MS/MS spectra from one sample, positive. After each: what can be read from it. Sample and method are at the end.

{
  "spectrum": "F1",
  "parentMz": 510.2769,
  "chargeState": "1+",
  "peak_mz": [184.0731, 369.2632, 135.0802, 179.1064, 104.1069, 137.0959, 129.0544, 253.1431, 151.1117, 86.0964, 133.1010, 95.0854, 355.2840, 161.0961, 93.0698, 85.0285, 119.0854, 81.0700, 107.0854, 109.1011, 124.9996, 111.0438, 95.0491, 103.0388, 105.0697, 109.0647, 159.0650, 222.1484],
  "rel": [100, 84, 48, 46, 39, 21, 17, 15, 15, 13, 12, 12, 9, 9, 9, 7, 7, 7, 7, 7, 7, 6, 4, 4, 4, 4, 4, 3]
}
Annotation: By mass alone: 133.1010 C10H13+, 119.0854 C9H11+, 104.1069 C5H14NO+, 95.0854 C7H11+, 93.0698 C7H9+, 86.0964 C5H12N+, 85.0285 C4H5O2+, 81.0700 C6H9+. No formula scored well. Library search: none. tR 258 s.

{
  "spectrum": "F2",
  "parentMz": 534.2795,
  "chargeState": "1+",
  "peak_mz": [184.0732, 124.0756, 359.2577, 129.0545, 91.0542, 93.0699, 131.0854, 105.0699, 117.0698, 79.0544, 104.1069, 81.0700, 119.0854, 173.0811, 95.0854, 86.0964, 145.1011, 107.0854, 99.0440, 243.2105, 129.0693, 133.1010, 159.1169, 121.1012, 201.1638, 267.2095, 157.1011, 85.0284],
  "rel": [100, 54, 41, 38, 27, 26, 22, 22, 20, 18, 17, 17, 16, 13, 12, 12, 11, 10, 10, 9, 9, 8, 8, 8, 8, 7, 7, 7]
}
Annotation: Tentative composition C23H46NNaO9P+. This ion alone may not settle the call. Confidence 0.78. tR 259 s.

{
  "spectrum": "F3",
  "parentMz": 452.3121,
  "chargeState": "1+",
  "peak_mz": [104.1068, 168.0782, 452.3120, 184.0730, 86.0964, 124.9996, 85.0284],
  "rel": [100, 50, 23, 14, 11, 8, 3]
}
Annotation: Ion C22H47NO6P+, likely [M+H]+ of C22H46NO6P; structure open. Class: Glycerophospholipids. Confidence 0.78. tR 262 s.

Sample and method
Organism: Tunicata
Instrument: 6545 Q-TOF LC/MS
Preparation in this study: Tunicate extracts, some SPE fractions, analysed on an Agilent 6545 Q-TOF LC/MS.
Material: tunicate
Method: Agilent 6545 Q-TOF LC/MS
Study: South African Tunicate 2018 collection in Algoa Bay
